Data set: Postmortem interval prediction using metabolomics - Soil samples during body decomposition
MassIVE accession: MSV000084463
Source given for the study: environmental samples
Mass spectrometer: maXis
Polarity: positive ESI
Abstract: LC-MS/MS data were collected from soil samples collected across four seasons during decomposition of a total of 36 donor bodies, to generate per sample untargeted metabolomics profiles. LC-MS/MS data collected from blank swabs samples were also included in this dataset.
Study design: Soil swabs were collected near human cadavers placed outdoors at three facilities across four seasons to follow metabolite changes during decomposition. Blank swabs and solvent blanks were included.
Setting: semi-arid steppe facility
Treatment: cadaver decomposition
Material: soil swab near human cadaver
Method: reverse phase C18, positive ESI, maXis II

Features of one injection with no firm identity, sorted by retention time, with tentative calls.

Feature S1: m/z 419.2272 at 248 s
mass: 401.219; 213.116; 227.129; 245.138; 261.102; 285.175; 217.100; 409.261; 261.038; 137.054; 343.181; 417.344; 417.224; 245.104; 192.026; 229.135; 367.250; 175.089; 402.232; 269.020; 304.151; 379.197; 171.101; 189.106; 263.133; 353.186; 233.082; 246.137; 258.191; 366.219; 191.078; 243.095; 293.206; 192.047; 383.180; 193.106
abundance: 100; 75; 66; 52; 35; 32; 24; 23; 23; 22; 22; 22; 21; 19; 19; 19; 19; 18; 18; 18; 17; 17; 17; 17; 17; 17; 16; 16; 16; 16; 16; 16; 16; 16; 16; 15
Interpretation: Tentative composition C20H35O9+. This scan alone may not settle the call.

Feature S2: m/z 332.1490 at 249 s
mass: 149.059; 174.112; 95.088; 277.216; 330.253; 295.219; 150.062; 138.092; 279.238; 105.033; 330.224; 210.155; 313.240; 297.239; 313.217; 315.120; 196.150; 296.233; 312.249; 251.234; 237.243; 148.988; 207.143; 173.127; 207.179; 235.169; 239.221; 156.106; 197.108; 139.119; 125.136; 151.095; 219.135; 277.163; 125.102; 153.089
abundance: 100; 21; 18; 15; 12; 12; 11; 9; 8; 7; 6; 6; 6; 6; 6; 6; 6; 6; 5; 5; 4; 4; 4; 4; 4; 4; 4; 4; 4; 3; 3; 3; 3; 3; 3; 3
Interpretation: Tentative composition C18H22NO5+. Confidence 0.78.
Peaks:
  m/z 315.120 C18H19O5+ (NH3 lost)
  m/z 174.112 C8H16NO3+
  m/z 149.059 C9H9O2+
  m/z 138.092 C8H12NO+
  m/z 105.033 C7H5O+
Possible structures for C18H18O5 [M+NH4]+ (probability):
  Diethylene glycol dibenzoate, O=C(OCCOCCOC(=O)c1ccccc1)c1ccccc1, p=0.14
  not listed, p=0.86

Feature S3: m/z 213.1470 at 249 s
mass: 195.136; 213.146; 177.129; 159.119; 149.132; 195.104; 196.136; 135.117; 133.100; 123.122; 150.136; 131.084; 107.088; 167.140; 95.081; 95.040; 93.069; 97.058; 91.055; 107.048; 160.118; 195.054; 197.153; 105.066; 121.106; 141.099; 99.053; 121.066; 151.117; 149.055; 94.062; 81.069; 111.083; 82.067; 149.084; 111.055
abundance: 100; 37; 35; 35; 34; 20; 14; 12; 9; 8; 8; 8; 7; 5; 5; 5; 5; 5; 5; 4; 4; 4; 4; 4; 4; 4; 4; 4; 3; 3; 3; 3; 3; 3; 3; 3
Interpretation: Ion C12H21O3+, likely [M+H]+ of C12H20O3; structure open. Confidence 0.80.
Peaks:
  m/z 213.146 precursor
  m/z 195.136 C12H19O2+ (H2O lost)
  m/z 177.129 C12H17O+ (2 H2O lost)
  m/z 149.132 C11H17+ (CH2O2 + H2O lost)
  m/z 135.117 C10H15+ (C2H6O3 lost)
  m/z 133.100 C10H13+ (C2H8O3 lost)
  m/z 131.084 C10H11+ (C2H10O3 lost)
  m/z 107.048 C7H7O+
  m/z 93.069 C7H9+
  m/z 91.055 C7H7+
Possible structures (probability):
  Dodecanedioic acid, O=C(O)CCCCCCCCCCC(=O)O as [M+H-H2O]+, p=0.17
  oxacyclotridecane-2,9-dione, O=C1CCCCCCC(=O)OCCCC1 as [M+H]+, p=0.05
  not listed, p=0.78

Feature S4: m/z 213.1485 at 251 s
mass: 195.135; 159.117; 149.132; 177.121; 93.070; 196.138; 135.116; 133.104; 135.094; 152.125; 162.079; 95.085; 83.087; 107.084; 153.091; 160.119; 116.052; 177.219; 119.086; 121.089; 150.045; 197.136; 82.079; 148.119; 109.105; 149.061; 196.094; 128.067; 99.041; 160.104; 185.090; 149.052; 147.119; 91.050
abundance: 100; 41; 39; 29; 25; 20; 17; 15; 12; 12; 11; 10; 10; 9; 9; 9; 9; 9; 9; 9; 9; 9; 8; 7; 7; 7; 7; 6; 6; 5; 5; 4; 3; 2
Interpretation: Ion C12H21O3+, likely [M+H]+ of C12H20O3; structure open.

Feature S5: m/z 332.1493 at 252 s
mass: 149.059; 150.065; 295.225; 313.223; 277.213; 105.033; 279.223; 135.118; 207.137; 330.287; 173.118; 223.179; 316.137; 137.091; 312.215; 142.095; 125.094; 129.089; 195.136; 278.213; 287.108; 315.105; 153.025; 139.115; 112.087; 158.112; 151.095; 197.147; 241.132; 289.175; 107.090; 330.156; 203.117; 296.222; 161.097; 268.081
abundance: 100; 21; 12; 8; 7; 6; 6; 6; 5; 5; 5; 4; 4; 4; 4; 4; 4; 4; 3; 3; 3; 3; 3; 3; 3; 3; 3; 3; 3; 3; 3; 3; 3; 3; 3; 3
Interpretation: Tentative composition C18H22NO5+. Confidence 0.56.
Peaks:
  m/z 207.137 C13H19O2+
  m/z 173.118 C9H17O3+
  m/z 149.059 C9H9O2+
  m/z 135.118 C10H15+
  m/z 105.033 C7H5O+

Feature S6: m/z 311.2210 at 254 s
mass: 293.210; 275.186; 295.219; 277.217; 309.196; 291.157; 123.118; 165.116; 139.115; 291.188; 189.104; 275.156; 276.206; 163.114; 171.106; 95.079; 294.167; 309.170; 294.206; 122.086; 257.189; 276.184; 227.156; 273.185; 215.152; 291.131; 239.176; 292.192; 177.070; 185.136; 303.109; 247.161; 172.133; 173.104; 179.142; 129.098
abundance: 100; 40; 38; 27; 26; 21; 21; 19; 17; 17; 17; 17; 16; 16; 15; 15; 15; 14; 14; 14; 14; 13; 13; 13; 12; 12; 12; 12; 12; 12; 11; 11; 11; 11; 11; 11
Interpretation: Tentative composition C18H31O4+. This scan alone may not settle the call. Some main peaks are unassigned, so the spectrum may be mixed.

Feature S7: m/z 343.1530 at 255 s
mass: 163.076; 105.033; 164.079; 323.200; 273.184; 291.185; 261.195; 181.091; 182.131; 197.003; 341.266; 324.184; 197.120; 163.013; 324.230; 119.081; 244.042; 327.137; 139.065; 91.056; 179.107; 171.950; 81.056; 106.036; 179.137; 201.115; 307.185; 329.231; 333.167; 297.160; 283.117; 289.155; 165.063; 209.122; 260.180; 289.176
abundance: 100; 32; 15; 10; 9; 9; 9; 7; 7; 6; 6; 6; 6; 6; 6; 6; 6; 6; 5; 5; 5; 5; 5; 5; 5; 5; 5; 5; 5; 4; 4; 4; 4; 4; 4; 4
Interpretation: Tentatively Di(propylene glycol) dibenzoate, CC(COCC(C)OC(=O)c1ccccc1)OC(=O)c1ccccc1 (C20H22O5, [M+H]+). Confidence 0.54.
Peaks:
  m/z 179.107 C11H15O2+
  m/z 163.076 C10H11O2+
  m/z 105.033 C7H5O+
  m/z 91.056 C7H7+
Possible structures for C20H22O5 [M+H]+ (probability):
  Di(propylene glycol) dibenzoate, CC(COCC(C)OC(=O)c1ccccc1)OC(=O)c1ccccc1, p=0.54
  2-(2-benzoyloxypropoxy)propyl benzoate, CC(COC(=O)c1ccccc1)OCC(C)OC(=O)c1ccccc1, p=0.07
  3-(3-benzoyloxypropoxy)propyl benzoate, O=C(OCCCOCCCOC(=O)c1ccccc1)c1ccccc1, p=0.06
  not listed, p=0.33

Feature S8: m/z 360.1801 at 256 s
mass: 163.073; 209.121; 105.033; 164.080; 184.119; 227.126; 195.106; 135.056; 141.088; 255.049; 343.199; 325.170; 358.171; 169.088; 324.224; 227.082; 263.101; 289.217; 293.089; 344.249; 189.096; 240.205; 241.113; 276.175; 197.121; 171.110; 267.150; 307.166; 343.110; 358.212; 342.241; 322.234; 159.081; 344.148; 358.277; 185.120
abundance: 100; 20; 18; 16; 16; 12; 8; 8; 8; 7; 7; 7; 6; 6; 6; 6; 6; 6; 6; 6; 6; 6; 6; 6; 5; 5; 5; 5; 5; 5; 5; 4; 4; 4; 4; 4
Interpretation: Tentative composition C20H26NO5+. Some main peaks are unassigned, so the spectrum may be mixed.

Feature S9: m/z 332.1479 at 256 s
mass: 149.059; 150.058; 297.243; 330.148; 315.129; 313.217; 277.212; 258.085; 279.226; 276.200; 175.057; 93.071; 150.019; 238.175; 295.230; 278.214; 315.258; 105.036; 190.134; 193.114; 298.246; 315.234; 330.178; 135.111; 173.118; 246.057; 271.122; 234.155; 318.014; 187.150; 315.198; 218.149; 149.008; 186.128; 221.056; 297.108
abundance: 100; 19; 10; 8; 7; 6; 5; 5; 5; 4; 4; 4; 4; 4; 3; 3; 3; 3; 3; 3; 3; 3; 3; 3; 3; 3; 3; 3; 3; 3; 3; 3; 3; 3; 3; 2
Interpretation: Tentative composition C18H22NO5+. Confidence 0.55.
Peaks:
  m/z 150.019 C7H4NO3+
  m/z 149.059 C9H9O2+
  m/z 93.071 C7H9+

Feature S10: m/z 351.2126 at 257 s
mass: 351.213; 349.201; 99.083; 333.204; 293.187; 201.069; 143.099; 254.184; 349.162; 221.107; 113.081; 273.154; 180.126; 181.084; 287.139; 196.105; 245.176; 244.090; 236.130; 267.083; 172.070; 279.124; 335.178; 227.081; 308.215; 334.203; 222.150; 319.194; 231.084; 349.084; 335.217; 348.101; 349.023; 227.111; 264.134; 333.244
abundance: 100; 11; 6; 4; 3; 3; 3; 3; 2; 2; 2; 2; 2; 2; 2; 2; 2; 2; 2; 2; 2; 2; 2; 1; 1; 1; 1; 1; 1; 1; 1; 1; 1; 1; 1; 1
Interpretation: Tentative composition C18H32NaO5+. Another ion of the same compound would help confirm this.

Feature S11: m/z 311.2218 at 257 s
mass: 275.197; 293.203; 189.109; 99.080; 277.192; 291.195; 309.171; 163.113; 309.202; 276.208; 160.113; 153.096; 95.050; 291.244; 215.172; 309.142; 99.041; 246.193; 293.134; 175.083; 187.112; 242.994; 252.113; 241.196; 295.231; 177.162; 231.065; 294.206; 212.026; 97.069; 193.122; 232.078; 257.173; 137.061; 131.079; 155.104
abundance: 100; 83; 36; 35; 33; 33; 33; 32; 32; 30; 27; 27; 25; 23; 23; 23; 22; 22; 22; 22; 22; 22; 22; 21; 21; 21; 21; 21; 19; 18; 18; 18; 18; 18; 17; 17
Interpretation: Tentative composition C18H31O4+. This scan alone may not settle the call. Some main peaks are unassigned, so the spectrum may be mixed.

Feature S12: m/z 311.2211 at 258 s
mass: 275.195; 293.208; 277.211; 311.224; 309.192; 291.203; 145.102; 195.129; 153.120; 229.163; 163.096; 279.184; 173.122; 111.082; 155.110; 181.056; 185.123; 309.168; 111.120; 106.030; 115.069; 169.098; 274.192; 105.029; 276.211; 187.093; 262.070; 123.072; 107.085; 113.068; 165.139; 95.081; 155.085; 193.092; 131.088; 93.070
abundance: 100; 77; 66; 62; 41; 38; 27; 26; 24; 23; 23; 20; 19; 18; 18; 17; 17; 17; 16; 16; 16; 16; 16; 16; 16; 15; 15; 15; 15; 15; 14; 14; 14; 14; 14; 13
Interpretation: The ion is C18H31O4+. This scan alone may not settle the call. Some main peaks are unassigned, so the spectrum may be mixed.

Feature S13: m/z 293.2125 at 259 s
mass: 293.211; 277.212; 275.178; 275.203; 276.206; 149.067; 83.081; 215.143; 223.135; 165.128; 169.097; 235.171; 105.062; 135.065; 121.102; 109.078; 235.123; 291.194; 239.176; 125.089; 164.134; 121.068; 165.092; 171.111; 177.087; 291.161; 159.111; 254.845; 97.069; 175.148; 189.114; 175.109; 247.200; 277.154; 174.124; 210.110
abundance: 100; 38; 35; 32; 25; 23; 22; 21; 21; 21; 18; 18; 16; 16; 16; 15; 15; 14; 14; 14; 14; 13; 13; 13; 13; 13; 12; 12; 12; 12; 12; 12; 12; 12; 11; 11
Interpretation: The ion is C18H29O3+. This scan alone may not settle the call. Some main peaks are unassigned, so the spectrum may be mixed.

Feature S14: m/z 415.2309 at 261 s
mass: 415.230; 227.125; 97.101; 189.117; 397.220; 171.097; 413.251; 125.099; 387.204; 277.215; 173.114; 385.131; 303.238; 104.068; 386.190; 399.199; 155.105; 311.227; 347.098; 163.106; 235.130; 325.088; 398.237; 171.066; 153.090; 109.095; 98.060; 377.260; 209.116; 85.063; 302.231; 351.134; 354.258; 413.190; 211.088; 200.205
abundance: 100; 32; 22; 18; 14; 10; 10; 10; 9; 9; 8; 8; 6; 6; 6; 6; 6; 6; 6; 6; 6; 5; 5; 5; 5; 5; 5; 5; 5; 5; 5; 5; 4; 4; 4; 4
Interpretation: The ion is C21H35O8+. Another ion of the same compound would help confirm this.

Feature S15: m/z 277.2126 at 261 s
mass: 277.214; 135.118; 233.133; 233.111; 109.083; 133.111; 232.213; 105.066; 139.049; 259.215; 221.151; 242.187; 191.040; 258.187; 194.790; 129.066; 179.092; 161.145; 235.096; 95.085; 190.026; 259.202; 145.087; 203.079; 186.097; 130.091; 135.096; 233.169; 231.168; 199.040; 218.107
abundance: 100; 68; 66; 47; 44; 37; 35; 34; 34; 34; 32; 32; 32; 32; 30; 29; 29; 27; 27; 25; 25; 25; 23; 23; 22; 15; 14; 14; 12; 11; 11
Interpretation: Tentative composition C18H29O2+. This scan alone may not settle the call. Some main peaks are unassigned, so the spectrum may be mixed.

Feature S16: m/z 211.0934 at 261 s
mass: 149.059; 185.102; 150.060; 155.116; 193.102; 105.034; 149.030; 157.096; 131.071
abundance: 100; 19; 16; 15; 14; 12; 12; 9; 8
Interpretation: Likely 2-(2-Hydroxyethoxy)ethyl benzoate, O=C(OCCOCCO)c1ccccc1 (C11H14O4, [M+H]+). Class: Benzene and substituted derivatives. This scan alone may not settle the call. Confidence 0.75.
Peaks:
  m/z 149.059 C9H9O2+ (C2H6O2 lost)
  m/z 131.071 C6H11O3+ (C5H4O lost)
  m/z 105.034 C7H5O+ benzoyl
Possible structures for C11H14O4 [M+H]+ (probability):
  2-(2-Hydroxyethoxy)ethyl benzoate, O=C(OCCOCCO)c1ccccc1, p=0.75
  not listed, p=0.25
